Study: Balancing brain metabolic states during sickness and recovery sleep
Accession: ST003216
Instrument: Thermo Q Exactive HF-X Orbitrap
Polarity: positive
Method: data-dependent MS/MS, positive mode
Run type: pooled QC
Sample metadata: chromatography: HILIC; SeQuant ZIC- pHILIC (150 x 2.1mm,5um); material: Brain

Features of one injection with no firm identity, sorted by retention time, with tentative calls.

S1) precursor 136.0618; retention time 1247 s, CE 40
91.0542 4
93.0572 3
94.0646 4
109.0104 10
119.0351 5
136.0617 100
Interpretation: Ion formula C5H6N5+; adduct and structure open. The spectrum may be mixed.

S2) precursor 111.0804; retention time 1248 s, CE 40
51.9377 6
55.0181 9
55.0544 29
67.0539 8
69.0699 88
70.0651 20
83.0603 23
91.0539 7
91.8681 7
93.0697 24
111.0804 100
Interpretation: Losses from the precursor: C2H2O to 69.0699. Low-mass fragments fit 93.0697 C7H9+, 83.0603 C4H7N2+, 70.0651 C4H8N+, 69.0699 C5H9+, 67.0539 C5H7+, 55.0544 C4H7+, 55.0181 C3H3O+. Often a marker: 70.0651 (proline immonium); isomers are possible. The spectrum may be mixed.

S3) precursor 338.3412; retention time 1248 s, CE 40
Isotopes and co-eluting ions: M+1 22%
55.0545 14 C4H7+
57.0701 17 C4H9+
67.0542 6 C5H7+
69.0699 30 C5H9+
71.0853 9 C5H11+
79.0540 9 C6H7+
81.0696 12 C6H9+
83.0855 24 C6H11+
85.1013 5 C6H13+
86.0599 5 C4H8NO+
93.0701 5 C7H9+
95.0853 13 C7H11+
97.0645 5 C6H9O+
97.1011 22 C7H13+
100.0757 6 C5H10NO+
107.0851 8 C8H11+
109.1014 7 C8H13+
111.1165 10 C8H15+
114.0916 7 C6H12NO+
121.1010 8 C9H13+
123.1170 5 C9H15+
125.0962 5 C8H13O+
135.1165 7 C10H15+
227.8462 13
303.3042 10 C22H39+ loss of H2O + NH3
304.2766 6
321.3140 23 C22H41O+ loss of NH3
338.3412 100 C22H44NO+ precursor
Interpretation: C22H44NO+; most likely C22H43NO as [M+H]+. No structure assigned. Estimated probability 0.92.

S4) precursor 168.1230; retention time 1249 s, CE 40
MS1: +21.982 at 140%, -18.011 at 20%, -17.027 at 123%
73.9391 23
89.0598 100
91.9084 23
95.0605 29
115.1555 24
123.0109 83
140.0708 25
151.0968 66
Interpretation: Tentatively Triethylene glycol, OCCOCCOCCO or a related isomer (C6H14O4, [M+NH4]+).

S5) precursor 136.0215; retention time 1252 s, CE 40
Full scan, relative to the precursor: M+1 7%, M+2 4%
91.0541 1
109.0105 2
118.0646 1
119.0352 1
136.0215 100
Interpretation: Ion formula probably C7H6NS+.

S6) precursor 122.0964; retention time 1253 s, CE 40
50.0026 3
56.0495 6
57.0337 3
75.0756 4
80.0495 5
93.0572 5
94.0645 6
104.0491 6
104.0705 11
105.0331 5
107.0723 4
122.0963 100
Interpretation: C8H12N+; most likely C8H11N as [M+H]+. No structure assigned. The spectrum may be mixed.

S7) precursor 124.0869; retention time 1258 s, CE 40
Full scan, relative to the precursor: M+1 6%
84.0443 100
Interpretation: Ion formula probably C6H10N3+. Much of the strong signal is not assigned to this ion.

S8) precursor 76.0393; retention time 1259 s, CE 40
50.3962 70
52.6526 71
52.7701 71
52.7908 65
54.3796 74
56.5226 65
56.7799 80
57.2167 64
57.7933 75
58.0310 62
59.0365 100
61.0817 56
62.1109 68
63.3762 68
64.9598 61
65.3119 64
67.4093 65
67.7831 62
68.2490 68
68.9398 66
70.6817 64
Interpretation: C2H6NO2+; most likely C2H5NO2 as [M+H]+. No structure assigned. Much of the strong signal is not assigned to this ion.

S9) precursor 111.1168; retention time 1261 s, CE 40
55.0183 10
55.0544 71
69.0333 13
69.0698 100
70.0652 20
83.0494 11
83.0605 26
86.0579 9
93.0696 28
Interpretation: Losses from the precursor: C3H6 to 69.0698, C4H8 to 55.0544. Low-mass fragments fit 69.0698 C5H9+, 55.0544 C4H7+. The spectrum may be mixed.

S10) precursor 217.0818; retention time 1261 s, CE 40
55.0544 19 C4H7+
56.0496 5 C3H6N+
67.0543 2
69.0699 5 C5H9+
83.0490 40 C5H7O+
83.0855 3
85.0649 4 C5H9O+
87.0440 4 C4H7O2+
89.0232 4
89.0596 12 C4H9O2+
101.0597 18 C5H9O2+
102.0550 16 C4H8NO2+
111.0440 76 C6H7O2+
113.0594 7 C6H9O2+
127.0750 9 C7H11O2+ loss of CH2N2O3
129.0547 12 C6H9O3+ loss of C2H4N2O2
143.0816 5 C6H11N2O2+ loss of C2H2O3
155.0702 100
173.0808 77
189.0869 16 C7H13N2O4+ loss of CO
199.0962 10
217.0854 4
Interpretation: C8H13N2O5+; most likely C8H12N2O5 as [M+H]+. No structure assigned. Estimated probability 0.87. The spectrum may be mixed.

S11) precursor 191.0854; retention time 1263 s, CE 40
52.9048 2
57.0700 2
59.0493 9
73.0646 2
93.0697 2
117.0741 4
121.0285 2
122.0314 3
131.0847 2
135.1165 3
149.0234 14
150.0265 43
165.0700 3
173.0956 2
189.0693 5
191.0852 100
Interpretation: Low-mass fragments fit 165.0700 C13H9+, 59.0493 C3H7O+, 57.0700 C4H9+. The spectrum may be mixed.

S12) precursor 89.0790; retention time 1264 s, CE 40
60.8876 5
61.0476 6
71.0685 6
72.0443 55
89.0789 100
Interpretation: C4H10NO+; most likely C4H9NO as [M+H]+. No structure assigned. What was isolated is the M+1 isotope of that ion. Estimated probability 0.92. The spectrum may be mixed.

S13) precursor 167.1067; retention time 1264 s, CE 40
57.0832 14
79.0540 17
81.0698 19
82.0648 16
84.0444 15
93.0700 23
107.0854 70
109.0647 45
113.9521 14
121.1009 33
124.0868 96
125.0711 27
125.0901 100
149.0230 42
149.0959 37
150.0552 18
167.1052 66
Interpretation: C10H15O2+; most likely C10H14O2 as [M+H]+. No structure assigned. The spectrum may be mixed.

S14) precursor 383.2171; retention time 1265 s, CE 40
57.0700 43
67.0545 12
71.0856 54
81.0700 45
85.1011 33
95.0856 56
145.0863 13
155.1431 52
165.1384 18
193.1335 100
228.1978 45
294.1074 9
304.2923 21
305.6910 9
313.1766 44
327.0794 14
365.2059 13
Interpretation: Candidate ion formulas, none certain: C19H31N2O6+ 0.94. The first would be C19H30N2O6 as [M+H]+. If C19H31N2O6+: peaks explained: 365.2059 C19H29N2O5+, 313.1766 C15H25N2O5+, 193.1335 C11H17N2O+, 165.1384 C10H17N2+, 155.1431 C10H19O+, 145.0863 C7H13O3+, 95.0856 C7H11+, 85.1011 C6H13+, 81.0700 C6H9+, 71.0856 C5H11+, 67.0545 C5H7+, 57.0700 C4H9+. The spectrum may be mixed.

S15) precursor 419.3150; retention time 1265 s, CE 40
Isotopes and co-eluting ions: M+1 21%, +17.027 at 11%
71.0854 46 C5H11+
85.1011 29 C6H13+
149.0232 100 C8H5O3+
233.2853 24
352.8456 25
383.1901 26
397.6658 23
Interpretation: [M+H]+ of C26H42O4; probably Diisononyl phthalate, CC(C)CCCCCCOC(=O)c1ccccc1C(=O)OCCCCCCC(C)C or a near isomer. Estimated probability 0.79.
Structure candidates for C26H42O4 [M+H]+, most likely first: Diisononyl phthalate, CC(C)CCCCCCOC(=O)c1ccccc1C(=O)OCCCCCCC(C)C (0.20); Bis(3,5,5-trimethylhexyl) phthalate, CC(CCOC(=O)c1ccccc1C(=O)OCCC(C)CC(C)(C)C)CC(C)(C)C (0.09); bis(2,4-dimethylheptyl) benzene-1,2-dicarboxylate, CCCC(C)CC(C)COC(=O)c1ccccc1C(=O)OCC(C)CC(C)CCC (0.05); Dinonyl phthalate, CCCCCCCCCOC(=O)c1ccccc1C(=O)OCCCCCCCCC (0.04); other (0.62)
